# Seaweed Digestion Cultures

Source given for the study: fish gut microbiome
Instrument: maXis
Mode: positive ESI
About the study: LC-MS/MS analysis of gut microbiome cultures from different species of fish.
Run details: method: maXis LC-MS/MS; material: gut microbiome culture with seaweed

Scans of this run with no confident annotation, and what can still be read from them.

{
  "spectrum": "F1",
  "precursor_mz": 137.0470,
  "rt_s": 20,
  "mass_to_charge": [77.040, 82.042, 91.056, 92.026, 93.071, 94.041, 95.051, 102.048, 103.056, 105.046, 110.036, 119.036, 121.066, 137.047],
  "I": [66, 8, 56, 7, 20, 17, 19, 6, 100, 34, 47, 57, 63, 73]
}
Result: Likely Hypoxanthine, Oc1ncnc2nc[nH]c12 (C5H4N4O, [M+H]+). Some main peaks are unassigned, so the spectrum may be mixed.

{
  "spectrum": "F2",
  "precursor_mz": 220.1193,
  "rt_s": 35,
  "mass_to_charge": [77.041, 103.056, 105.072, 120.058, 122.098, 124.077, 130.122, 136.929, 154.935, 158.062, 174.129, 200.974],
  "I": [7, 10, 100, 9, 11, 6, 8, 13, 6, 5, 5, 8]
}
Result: Small ions: 122.098 C8H12N+. Formula candidates: C9H18NO5+ 0.41. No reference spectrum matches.

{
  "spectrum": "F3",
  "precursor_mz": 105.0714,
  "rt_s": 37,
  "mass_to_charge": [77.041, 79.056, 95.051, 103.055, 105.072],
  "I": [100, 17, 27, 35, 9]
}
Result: Precursor loses C2H4 to 77.041. Small ions: 103.055 C8H7+, 79.056 C6H7+. Formula candidates: C8H9+ 0.48. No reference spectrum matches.

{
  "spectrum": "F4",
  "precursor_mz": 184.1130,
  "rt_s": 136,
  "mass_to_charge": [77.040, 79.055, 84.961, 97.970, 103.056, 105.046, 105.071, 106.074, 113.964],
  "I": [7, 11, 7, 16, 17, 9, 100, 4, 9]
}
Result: Formula candidates: C13H14N+ 0.85. The first would be C13H13N as [M+H]+. If C13H14N+: fragment formulas: 105.071 C8H9+, 103.056 C8H7+, 79.055 C6H7+, 77.040 C6H5+. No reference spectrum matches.

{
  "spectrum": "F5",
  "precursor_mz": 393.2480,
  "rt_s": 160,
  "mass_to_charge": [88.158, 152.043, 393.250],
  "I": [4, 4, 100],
  "annotation": ["", "C4H7N3NaO2+", "precursor"]
}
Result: Likely N'-[6-[(6-amino-6-oxohexanoyl)amino]hexyl]hexanediamide, NC(=O)CCCCC(=O)NCCCCCCNC(=O)CCCCC(N)=O (C18H34N4O4, [M+Na]+). This ion alone may not settle the call.

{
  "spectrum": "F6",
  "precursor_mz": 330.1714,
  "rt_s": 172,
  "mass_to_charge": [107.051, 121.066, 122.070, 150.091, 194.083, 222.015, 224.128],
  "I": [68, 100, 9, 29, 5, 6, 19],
  "annotation": ["C7H7O+", "C8H9O+", "", "C9H12NO+", "C10H12NO3+", "", "C12H18NO3+"]
}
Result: C19H24NO4+; most likely C19H23NO4 as [M+H]+. No structure assigned.

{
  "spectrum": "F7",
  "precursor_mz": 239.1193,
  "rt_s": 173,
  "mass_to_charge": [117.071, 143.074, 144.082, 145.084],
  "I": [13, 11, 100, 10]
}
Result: Formula candidates: C15H15N2O+ 0.85; C12H19N2OS+ 0.13. The first would be C15H14N2O as [M+H]+. If C15H15N2O+: assigned ions: 144.082 C10H10N+, 117.071 C9H9+. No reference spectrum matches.

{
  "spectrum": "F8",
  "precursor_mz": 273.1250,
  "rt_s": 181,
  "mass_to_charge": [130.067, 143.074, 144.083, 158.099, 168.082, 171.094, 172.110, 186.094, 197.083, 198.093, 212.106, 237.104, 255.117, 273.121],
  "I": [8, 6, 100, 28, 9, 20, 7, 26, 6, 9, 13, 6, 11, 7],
  "annotation": ["C9H8N+", "", "C10H10N+", "C11H12N+", "C12H10N+", "C11H11N2+", "", "C12H12NO+ (loss of C3H5NO2)", "", "C13H12NO+ (loss of C2H5NO2)", "C14H14NO+ (loss of CH3NO2)", "C15H13N2O+ (loss of 2 H2O)", "C15H15N2O2+ (loss of H2O)", ""]
}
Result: C15H17N2O3+; most likely C15H16N2O3 as [M+H]+. No structure assigned.

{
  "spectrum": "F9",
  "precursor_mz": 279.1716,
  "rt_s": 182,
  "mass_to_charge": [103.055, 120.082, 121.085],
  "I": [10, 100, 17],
  "annotation": ["C8H7+", "C8H10N+", ""]
}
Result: Tentatively 2-[[(2S)-2-amino-3-phenylpropanoyl]amino]hexanoic acid, CCCCC(NC(=O)C(N)Cc1ccccc1)C(=O)O or a related isomer (C15H22N2O3, [M+H]+). Class: Carboxylic acids and derivatives.

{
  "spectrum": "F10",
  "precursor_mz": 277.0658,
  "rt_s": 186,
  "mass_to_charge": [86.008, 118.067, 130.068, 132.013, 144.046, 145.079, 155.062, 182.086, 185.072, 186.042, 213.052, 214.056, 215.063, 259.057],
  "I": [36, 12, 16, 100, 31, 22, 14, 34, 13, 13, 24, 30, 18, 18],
  "annotation": ["C3H4NS+", "C8H8N+", "", "C4H6NO2S+", "C9H6NO+", "", "C10H7N2+", "", "C11H9N2O+ (loss of C2H4O2S)", "", "C12H9N2S+ (loss of CH2O2 + H2O)", "", "", "C13H11N2O2S+ (loss of H2O)"]
}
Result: Best ion formula, uncertain: C13H13N2O3S+.
Candidates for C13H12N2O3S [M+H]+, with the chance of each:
O=C(O)C1CSC(C(=O)c2c[nH]c3ccccc23)N1 (in silico) 19%
other 81%

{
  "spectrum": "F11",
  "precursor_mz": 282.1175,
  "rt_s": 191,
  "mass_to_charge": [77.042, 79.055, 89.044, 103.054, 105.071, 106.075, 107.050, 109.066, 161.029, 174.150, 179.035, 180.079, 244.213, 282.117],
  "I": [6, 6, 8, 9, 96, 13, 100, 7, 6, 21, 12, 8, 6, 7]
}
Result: Small ions: 79.055 C6H7+. Formula candidates: C14H20NO3S+ 0.31. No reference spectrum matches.

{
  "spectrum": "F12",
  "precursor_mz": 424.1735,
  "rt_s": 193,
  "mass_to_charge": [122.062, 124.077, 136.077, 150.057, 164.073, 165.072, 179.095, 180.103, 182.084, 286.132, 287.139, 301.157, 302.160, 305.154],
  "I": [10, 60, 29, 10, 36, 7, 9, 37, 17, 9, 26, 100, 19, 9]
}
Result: Formula candidates: C19H26N3O8+ 0.20. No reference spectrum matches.

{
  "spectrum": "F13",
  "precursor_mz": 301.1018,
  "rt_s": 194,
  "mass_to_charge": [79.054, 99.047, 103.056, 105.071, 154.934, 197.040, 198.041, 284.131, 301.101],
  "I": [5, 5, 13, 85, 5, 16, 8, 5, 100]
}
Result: Formula candidates: C12H17N2O7+ 0.15. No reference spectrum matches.

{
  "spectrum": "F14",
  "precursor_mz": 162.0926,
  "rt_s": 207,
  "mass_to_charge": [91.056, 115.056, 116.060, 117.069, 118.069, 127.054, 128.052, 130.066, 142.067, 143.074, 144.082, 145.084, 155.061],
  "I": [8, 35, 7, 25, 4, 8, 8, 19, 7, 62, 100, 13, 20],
  "annotation": ["C7H7+ (loss of C3H5NO)", "C9H7+ (loss of CH5NO)", "", "C9H9+ (loss of CH3NO)", "", "C10H7+ (loss of H2O + NH3)", "C9H6N+ (loss of CH6O)", "C9H8N+ indolylmethyl (quinolinium)", "", "", "C10H10N+ (loss of H2O)", "", ""]
}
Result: Likely Indole-3-ethanol, OCCc1c[nH]c2ccccc12 (C10H11NO, [M+H]+). Class: Indoles and derivatives.
Candidates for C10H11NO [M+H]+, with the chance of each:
Indole-3-ethanol, OCCc1c[nH]c2ccccc12 77%
other 23%

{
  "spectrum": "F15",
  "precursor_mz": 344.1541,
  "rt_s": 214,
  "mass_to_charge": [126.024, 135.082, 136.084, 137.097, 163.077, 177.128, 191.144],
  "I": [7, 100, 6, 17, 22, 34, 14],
  "annotation": ["C2H8NO3S+", "C9H11O+", "", "C9H13O+", "C10H11O2+", "C12H17O+", "C13H19O+"]
}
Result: Best ion formula, uncertain: C16H26NO5S+.

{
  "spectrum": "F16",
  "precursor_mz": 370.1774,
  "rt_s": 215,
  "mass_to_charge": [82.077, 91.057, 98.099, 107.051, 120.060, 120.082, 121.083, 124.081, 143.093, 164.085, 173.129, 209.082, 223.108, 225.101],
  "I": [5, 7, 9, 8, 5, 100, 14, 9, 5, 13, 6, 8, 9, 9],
  "annotation": ["", "C7H7+", "", "C7H7O+", "", "C8H10N+", "", "", "", "", "C8H17N2O2+", "C11H13O4+", "C11H15N2O3+", ""]
}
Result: Best ion formula, uncertain: C20H24N3O4+.

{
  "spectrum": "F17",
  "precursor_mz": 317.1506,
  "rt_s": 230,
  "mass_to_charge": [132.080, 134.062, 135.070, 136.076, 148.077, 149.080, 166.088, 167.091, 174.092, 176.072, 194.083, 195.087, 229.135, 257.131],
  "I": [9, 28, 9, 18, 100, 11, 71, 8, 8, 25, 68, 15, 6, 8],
  "annotation": ["C9H10N+", "C8H8NO+", "", "C8H10NO+", "C9H10NO+", "", "C9H12NO2+", "", "C11H12NO+", "C10H10NO2+", "C10H12NO3+", "", "C14H17N2O+ (loss of C3H4O3)", "C15H17N2O2+ (loss of C2H4O2)"]
}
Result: C17H21N2O4+; most likely C17H20N2O4 as [M+H]+. No structure assigned.
Candidates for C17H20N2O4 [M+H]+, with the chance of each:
Cc1c(C=O)[nH]c(Cc2[nH]c(C=O)c(C)c2CCC(=O)O)c1C (in silico) 13%
Cc1c(C=O)[nH]c(Cc2[nH]c(C=O)c(CCC(=O)O)c2C)c1C (in silico) 3%
other 84%

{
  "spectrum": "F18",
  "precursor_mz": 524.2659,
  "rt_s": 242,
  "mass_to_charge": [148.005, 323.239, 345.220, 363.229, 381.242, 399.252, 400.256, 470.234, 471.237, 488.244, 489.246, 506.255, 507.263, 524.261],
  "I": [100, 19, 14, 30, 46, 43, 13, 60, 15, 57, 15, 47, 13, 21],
  "annotation": ["", "", "", "", "", "", "", "", "", "", "", "C25H41NNaO6S+ (loss of H2O)", "", ""]
}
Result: Tentatively CC(CC(=O)NCCS(=O)(=O)O)C1CCC2C3C(O)CC4CC(O)CCC4(C)C3CC(O)C12C or a related isomer (C25H43NO7S, [M+Na]+). Class: Steroids and steroid derivatives.

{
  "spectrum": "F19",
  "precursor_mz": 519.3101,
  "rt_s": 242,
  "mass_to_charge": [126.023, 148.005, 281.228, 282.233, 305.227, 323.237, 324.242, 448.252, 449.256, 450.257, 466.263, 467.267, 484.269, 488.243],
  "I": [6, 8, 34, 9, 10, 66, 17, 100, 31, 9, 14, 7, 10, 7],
  "annotation": ["C2H8NO3S+", "", "C21H29+", "", "", "", "", "", "", "", "C25H40NO5S+ (loss of 2 H2O + NH3)", "", "", ""]
}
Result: [M+NH4]+ of C25H43NO7S; probably CC(CC(=O)NCCS(=O)(=O)O)C1CCC2C3C(O)CC4CC(O)CCC4(C)C3CC(O)C12C or a near isomer.
Candidates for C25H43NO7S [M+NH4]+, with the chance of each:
CC(CC(=O)NCCS(=O)(=O)O)C1CCC2C3C(O)CC4CC(O)CCC4(C)C3CC(O)C12C 13%
other 87%

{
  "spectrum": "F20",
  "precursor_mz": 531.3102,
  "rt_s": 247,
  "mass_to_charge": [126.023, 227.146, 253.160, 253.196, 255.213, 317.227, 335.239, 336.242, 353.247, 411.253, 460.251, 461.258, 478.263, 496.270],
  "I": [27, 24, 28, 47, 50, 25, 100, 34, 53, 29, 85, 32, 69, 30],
  "annotation": ["C2H8NO3S+", "", "", "", "", "", "", "", "", "", "C26H38NO4S+ (loss of H9NO3)", "C23H41O7S+ (loss of C3H6N2)", "C26H40NO5S+ (loss of 2 H2O + NH3)", ""]
}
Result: C26H47N2O7S+; most likely C26H43NO7S as [M+NH4]+. No structure assigned. Class: Steroids and steroid derivatives.
Candidates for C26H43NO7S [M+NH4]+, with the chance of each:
7-oxo-taurodeoxycholate, CC(CCC(=O)NCCS(=O)(=O)O)C1CCC2C3C(=O)CC4CC(O)CCC4(C)C3CC(O)C12C 48%
other 52%

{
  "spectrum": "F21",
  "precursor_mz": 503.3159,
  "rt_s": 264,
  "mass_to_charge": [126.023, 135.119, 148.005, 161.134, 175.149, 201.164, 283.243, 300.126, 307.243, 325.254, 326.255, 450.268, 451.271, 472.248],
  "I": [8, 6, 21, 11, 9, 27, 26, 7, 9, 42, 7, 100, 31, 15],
  "annotation": ["C2H8NO3S+", "C10H15+", "", "C12H17+", "C13H19+", "C15H21+", "C16H31N2O2+", "C14H22NO4S+", "", "", "", "C25H40NO4S+ (loss of 2 H2O + NH3)", "", ""]
}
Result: [M+NH4]+ of C25H43NO6S; probably CC(CC(=O)NCCS(=O)(=O)O)C1CCC2C3C(O)CC4CC(O)CCC4(C)C3CCC12C or a near isomer.
Candidates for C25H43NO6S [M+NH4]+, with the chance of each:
CC(CC(=O)NCCS(=O)(=O)O)C1CCC2C3C(O)CC4CC(O)CCC4(C)C3CCC12C 31%
CC(CC(=O)NCCS(=O)(=O)O)C1CCC2C1C(C)CC1C2C(O)CC2CC(O)CCC21C 7%
other 62%

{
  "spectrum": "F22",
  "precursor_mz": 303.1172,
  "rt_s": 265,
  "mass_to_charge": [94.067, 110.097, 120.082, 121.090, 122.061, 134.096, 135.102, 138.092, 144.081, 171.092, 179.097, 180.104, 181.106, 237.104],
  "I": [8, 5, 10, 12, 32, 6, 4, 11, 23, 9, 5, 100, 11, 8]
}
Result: Small ions: 120.082 C8H10N+, 94.067 C6H8N+. No formula scored well. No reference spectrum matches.

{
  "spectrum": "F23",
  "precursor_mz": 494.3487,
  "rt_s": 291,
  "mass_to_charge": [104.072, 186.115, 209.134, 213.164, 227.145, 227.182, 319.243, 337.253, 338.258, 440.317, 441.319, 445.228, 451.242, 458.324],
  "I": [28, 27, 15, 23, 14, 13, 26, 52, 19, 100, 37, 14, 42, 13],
  "annotation": ["C4H10NO2+", "C9H16NO3+", "C16H17+", "C16H21+", "C16H19O+", "C17H23+", "", "", "", "C28H42NO3+ (loss of 3 H2O)", "", "", "", ""]
}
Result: Tentatively CCOC(=O)CNC(=O)CCC(C)C1CCC2C3C(O)CC4CC(O)CCC4(C)C3CC(O)C12C or a related isomer (C28H47NO6, [M+H]+).
Candidates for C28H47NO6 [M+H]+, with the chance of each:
CCOC(=O)CNC(=O)CCC(C)C1CCC2C3C(O)CC4CC(O)CCC4(C)C3CC(O)C12C 31%
other 69%

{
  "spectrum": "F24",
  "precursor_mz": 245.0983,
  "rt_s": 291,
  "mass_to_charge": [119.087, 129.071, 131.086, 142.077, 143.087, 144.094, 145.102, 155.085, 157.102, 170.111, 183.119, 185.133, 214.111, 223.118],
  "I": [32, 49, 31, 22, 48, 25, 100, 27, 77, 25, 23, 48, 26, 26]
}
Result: Formula candidates: C15H17OS+ 0.44. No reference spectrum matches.

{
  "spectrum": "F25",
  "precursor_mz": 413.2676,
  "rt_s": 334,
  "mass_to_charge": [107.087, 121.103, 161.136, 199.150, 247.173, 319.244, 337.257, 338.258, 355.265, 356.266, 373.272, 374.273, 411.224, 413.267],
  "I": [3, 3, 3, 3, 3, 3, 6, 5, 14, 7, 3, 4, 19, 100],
  "annotation": ["C8H11+", "C9H13+", "", "C15H19+", "C16H23O2+", "", "C24H33O+ (loss of H5NaO3)", "", "", "", "", "", "", "precursor"]
}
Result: Composition C24H38NaO4+; not identified further.

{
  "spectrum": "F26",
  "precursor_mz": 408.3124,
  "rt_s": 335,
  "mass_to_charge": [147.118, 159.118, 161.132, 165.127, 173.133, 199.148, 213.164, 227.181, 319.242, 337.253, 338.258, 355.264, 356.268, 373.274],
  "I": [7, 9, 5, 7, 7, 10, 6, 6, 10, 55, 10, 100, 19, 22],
  "annotation": ["C11H15+", "C12H15+", "C12H17+", "C11H17O+", "C13H17+", "C15H19+", "C16H21+", "", "C24H31+ (loss of H11NO4)", "C24H33O+ (loss of H9NO3)", "", "C24H35O2+ (loss of 2 H2O + NH3)", "", "C24H37O3+ (loss of H2O + NH3)"]
}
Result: Tentatively 7alpha-hydroxy-3-oxo-5beta-cholan-24-oate, CC(CCC(=O)O)C1CCC2C3C(O)CC4CC(=O)CCC4(C)C3CCC12C or a related isomer (C24H38O4, [M+NH4]+). Class: Steroids and steroid derivatives.
Candidates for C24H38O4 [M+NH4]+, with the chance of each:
Apocholic acid, CC(CCC(=O)O)C1CCC2=C3CCC4CC(O)CCC4(C)C3CC(O)C21C 30%
7alpha-hydroxy-3-oxo-5beta-cholan-24-oate, CC(CCC(=O)O)C1CCC2C3C(O)CC4CC(=O)CCC4(C)C3CCC12C 12%
other 58%

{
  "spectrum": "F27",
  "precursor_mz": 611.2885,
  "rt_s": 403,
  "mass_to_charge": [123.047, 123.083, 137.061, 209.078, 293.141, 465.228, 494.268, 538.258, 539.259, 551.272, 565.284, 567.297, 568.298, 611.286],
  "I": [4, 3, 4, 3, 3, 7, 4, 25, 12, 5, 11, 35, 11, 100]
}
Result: Precursor loses CO2 to 567.297, CH2O2 to 565.284, C2H4O2 to 551.272, C6H10O4 to 465.228. No formula scored well. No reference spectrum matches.

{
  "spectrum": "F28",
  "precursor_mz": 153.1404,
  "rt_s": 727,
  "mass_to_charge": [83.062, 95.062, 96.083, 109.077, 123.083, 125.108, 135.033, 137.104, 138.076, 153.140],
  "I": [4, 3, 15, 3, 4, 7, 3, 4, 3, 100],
  "annotation": ["C4H7N2+ (loss of C5H10)", "C5H7N2+ (loss of C4H10)", "C6H10N+ (loss of C3H7N)", "C6H9N2+ (loss of C3H8)", "", "C7H13N2+ (loss of C2H4)", "", "", "", "precursor"]
}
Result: Best ion formula, uncertain: C9H17N2+.

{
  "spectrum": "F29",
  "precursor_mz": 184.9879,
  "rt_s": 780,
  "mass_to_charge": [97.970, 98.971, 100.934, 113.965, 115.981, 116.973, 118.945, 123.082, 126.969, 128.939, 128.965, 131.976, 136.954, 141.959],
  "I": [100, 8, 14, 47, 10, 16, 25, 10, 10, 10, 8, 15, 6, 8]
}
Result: Reads as inorganic or metal-containing ion.
